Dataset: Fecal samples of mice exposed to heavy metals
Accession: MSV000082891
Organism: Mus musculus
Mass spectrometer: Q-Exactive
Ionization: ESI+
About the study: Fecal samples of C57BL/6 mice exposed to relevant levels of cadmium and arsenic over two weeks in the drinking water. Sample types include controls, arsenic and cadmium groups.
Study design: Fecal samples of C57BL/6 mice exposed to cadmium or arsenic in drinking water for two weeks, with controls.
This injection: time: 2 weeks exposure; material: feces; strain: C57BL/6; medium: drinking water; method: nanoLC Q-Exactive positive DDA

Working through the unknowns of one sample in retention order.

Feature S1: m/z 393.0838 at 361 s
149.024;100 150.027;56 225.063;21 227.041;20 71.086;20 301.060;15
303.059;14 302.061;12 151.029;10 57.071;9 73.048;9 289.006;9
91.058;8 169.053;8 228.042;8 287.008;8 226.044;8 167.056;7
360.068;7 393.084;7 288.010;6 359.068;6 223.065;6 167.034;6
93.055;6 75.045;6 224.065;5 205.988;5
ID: Fragments with one fitting formula: 93.055 C3H9O3+, 75.045 C3H7O2+, 71.086 C5H11+, 57.071 C4H9+. Formula: undetermined. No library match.

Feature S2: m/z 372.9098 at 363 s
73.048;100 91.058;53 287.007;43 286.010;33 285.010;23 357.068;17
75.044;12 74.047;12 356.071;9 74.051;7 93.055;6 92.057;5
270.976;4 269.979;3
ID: Fragments with one fitting formula: 93.055 C3H9O3+, 75.044 C3H7O2+. Formula: undetermined. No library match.

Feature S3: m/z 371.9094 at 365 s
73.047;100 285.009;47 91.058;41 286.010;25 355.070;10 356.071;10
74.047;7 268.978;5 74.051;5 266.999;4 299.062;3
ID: Likely siloxane background ion.

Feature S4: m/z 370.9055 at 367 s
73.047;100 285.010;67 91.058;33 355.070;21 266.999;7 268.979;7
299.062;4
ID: Likely siloxane background ion.

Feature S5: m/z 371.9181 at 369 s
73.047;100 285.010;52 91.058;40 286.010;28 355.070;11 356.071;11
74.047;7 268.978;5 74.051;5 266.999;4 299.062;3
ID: Likely siloxane background ion.

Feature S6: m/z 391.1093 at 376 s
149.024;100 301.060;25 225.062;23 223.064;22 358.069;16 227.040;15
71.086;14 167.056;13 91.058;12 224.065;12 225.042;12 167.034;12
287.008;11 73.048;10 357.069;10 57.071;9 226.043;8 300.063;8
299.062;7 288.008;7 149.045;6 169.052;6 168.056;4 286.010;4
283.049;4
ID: Fragments with one fitting formula: 71.086 C5H11+, 57.071 C4H9+. Formula: undetermined. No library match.

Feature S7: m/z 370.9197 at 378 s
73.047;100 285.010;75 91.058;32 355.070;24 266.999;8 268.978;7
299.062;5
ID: Likely siloxane background ion.

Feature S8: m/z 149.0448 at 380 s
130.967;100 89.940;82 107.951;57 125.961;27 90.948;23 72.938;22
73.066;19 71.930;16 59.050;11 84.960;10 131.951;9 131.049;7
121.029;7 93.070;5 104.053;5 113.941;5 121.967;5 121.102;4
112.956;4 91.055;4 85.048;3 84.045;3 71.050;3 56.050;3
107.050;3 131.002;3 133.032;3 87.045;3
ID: Fragments with one fitting formula: 73.066 C4H9O+, 59.050 C3H7O+. Formula: undetermined. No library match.

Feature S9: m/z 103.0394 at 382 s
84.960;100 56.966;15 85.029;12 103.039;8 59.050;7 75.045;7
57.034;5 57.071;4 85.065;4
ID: C4H7O3+; most likely C4H6O3 as [M+H]+. No structure assigned. Much of the strong signal is not assigned to this ion.

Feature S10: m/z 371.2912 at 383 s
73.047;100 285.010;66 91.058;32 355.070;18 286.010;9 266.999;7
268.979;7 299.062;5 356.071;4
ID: Likely siloxane background ion.

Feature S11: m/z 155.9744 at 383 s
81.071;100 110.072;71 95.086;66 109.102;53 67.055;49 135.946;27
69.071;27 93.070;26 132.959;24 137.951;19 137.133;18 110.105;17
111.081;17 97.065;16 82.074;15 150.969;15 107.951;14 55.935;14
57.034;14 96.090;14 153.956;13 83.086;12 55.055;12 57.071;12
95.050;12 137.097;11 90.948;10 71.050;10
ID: Formula: undetermined. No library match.

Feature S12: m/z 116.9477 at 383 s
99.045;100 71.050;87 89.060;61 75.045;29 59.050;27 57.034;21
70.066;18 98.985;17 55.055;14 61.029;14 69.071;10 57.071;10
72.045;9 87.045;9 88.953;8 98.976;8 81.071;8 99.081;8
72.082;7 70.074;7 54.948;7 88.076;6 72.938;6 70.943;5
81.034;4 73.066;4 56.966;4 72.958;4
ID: Formula: undetermined. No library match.

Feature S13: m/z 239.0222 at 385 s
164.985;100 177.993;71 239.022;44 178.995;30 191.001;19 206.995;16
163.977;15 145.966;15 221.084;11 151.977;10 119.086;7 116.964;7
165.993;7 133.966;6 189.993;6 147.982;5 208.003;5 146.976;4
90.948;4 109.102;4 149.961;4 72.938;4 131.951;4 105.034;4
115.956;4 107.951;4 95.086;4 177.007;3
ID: Reads as iron adduct ion (FeC6H15O6+).

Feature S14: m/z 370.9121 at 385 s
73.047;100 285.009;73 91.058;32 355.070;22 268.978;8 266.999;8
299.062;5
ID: Likely siloxane background ion.

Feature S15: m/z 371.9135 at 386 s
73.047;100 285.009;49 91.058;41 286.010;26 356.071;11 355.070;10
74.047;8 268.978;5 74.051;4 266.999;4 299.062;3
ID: Likely siloxane background ion.

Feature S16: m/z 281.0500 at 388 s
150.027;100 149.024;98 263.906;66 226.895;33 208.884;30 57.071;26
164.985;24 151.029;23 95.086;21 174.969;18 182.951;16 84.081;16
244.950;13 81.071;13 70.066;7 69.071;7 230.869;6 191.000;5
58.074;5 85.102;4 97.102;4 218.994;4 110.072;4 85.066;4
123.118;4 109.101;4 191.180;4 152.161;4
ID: Fragments with one fitting formula: 95.086 C7H11+, 81.071 C6H9+, 70.066 C4H8N+, 69.071 C5H9+, 57.071 C4H9+. Formula: undetermined. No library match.

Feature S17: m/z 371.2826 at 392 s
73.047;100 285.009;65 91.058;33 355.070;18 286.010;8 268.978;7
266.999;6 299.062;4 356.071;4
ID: Likely siloxane background ion.

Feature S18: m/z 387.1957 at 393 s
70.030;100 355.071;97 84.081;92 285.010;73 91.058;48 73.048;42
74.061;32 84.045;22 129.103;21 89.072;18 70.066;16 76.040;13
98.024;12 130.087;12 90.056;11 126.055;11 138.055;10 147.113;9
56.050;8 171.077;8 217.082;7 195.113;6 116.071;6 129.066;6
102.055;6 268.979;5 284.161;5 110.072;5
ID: Fragments with one fitting formula: 171.077 C7H11N2O3+, 147.113 C6H15N2O2+, 130.087 C6H12NO2+, 129.066 C5H9N2O2+, 116.071 C5H10NO2+, 110.072 C5H8N3+, 102.055 C4H8NO2+, 98.024 C4H4NO2+, 90.056 C3H8NO2+, 89.072 C3H9N2O+, 84.081 C5H10N+, 84.045 C4H6NO+, 76.040 C2H6NO2+, 74.061 C3H8NO+, 70.066 C4H8N+, 70.030 C3H4NO+, 56.050 C3H6N+. Formula: undetermined. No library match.

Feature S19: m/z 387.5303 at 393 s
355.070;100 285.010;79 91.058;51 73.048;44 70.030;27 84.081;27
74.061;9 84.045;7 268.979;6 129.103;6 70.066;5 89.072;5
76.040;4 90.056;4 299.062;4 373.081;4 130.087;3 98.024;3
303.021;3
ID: Fragments with one fitting formula: 89.072 C3H9N2O+, 84.081 C5H10N+, 84.045 C4H6NO+, 74.061 C3H8NO+, 70.066 C4H8N+, 70.030 C3H4NO+. Formula: undetermined. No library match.
